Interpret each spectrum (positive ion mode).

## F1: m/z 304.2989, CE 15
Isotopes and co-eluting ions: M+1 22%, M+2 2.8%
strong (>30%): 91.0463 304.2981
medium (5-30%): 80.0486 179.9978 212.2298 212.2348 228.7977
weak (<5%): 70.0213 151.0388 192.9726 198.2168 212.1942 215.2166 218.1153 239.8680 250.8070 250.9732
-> Ion formula C21H38N+; adduct and structure open. A better scan would help confirm this. Retention 9.2 min.

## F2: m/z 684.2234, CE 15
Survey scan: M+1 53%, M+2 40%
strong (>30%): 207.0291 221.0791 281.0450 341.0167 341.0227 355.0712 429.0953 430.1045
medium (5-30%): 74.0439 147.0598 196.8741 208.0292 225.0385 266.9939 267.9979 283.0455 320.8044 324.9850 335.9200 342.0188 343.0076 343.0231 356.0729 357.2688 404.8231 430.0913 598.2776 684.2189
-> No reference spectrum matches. Ranked ion formulas (unconfirmed): C29H38N3O16+, score 0.10. Retention 9.2 min.

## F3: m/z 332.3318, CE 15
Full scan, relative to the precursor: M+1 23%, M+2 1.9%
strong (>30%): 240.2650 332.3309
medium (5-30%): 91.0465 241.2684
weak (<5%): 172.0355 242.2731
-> [M]+ of C23H42N; probably Benzyl-dimethyl-tetradecylammonium, CCCCCCCCCCCCCC[N+](C)(C)Cc1ccccc1 or a near isomer. Class: Benzene and substituted derivatives. A better scan would help confirm this. (p = 0.90). Retention 9.2 min.
Structure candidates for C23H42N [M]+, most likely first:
  Benzyl-dimethyl-tetradecylammonium, CCCCCCCCCCCCCC[N+](C)(C)Cc1ccccc1 (90%)
  other (10%)
Peak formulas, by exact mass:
  240.2650: C16H34N+ (loss of C7H8)
  332.3309: precursor

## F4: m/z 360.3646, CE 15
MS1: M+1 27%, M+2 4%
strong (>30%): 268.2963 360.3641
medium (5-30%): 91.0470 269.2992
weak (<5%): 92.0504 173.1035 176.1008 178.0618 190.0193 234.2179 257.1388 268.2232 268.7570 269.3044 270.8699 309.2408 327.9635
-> [M]+ of C25H46N; a weak lead is Cetalkonium, CCCCCCCCCCCCCCCC[N+](C)(C)Cc1ccccc1 or something close to it. (p = 0.64). Retention 9.2 min.
Structure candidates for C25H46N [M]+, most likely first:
  Cetalkonium, CCCCCCCCCCCCCCCC[N+](C)(C)Cc1ccccc1 (64%)
  other (36%)
Peak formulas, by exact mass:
  234.2179: C16H28N+
  268.2963: C18H38N+ (loss of C7H8)
  360.3641: precursor

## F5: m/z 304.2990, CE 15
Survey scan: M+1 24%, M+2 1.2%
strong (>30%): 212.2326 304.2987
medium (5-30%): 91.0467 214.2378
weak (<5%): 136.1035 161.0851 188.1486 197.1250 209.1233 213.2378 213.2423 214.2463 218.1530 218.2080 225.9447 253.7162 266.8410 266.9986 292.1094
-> Ion formula C21H38N+; adduct and structure open. Retention 9.2 min.

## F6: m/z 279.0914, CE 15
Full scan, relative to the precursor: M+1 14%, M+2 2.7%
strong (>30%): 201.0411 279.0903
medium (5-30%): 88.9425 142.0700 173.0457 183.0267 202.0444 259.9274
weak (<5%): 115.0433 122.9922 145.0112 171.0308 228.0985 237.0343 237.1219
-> Likely Triphenylphosphine oxide, O=P(c1ccccc1)(c1ccccc1)c1ccccc1 (C18H15OP, [M+H]+). Much of the strong signal is not assigned to this ion. Retention 9.2 min.

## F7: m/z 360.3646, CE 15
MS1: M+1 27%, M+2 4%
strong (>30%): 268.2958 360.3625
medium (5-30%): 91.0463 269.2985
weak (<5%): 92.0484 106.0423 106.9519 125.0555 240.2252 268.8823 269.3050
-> [M]+ of C25H46N; a weak lead is Cetalkonium, CCCCCCCCCCCCCCCC[N+](C)(C)Cc1ccccc1 or something close to it. (p = 0.65). Retention 9.2 min.
Structure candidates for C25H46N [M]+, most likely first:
  Cetalkonium, CCCCCCCCCCCCCCCC[N+](C)(C)Cc1ccccc1 (65%)
  other (35%)
Peak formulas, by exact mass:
  268.2958: C18H38N+ (loss of C7H8)
  360.3625: precursor

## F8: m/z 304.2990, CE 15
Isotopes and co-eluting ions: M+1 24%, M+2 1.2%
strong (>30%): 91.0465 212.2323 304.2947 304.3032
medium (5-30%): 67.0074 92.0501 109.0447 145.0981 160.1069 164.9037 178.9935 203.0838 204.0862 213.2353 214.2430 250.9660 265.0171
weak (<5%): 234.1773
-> Ion formula C21H38N+; adduct and structure open. Retention 9.2 min.

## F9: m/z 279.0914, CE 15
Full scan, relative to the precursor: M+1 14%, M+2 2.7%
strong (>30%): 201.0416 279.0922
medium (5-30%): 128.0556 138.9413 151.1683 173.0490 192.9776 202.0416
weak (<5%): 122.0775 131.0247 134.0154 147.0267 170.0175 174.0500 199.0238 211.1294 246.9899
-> Likely Triphenylphosphine oxide, O=P(c1ccccc1)(c1ccccc1)c1ccccc1 (C18H15OP, [M+H]+). Much of the strong signal is not assigned to this ion. Retention 9.2 min.

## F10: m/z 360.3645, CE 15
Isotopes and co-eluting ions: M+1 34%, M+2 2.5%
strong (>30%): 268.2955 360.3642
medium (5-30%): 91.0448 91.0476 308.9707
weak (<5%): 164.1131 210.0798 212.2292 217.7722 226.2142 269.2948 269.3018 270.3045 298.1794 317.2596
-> Best ion formula, uncertain: C25H46N+. A better scan would help confirm this. Retention 9.2 min.

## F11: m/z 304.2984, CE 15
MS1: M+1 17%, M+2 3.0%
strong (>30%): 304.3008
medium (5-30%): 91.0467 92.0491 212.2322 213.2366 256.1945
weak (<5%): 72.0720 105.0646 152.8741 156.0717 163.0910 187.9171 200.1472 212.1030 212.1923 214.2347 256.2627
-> Ion formula C21H38N+; adduct and structure open. Retention 9.2 min.

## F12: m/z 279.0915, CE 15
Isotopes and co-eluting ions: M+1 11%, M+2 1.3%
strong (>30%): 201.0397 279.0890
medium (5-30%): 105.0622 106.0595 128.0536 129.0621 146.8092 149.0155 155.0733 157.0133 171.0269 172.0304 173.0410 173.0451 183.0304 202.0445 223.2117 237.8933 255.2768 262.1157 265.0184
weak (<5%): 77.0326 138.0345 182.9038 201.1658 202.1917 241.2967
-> [M+H]+ of C18H15OP; best candidate, uncertain: Triphenylphosphine oxide, O=P(c1ccccc1)(c1ccccc1)c1ccccc1. Much of the strong signal is not assigned to this ion. Retention 9.2 min.

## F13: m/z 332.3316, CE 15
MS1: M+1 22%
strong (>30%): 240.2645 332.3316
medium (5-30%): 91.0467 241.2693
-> Ion formula C23H42N+; adduct and structure open. A better scan would help confirm this. Retention 9.2 min.

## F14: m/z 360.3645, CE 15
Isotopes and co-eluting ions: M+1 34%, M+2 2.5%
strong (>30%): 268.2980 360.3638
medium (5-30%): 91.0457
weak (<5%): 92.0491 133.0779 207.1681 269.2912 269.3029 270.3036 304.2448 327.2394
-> [M]+ of C25H46N; a weak lead is Cetalkonium, CCCCCCCCCCCCCCCC[N+](C)(C)Cc1ccccc1 or something close to it. (p = 0.65). Retention 9.2 min.
Structure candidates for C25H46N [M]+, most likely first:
  Cetalkonium, CCCCCCCCCCCCCCCC[N+](C)(C)Cc1ccccc1 (65%)
  other (35%)
Peak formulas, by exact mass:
  268.2980: C18H38N+ (loss of C7H8)
  360.3638: precursor

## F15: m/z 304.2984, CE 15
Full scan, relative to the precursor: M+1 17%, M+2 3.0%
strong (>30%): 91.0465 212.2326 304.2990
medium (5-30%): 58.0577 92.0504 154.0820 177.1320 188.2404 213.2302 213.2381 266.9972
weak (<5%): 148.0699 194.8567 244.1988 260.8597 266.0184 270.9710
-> Ion formula C21H38N+; adduct and structure open. A better scan would help confirm this. Much of the strong signal is not assigned to this ion. Retention 9.2 min.

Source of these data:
MS platform: Waters SYNAPT G2-S
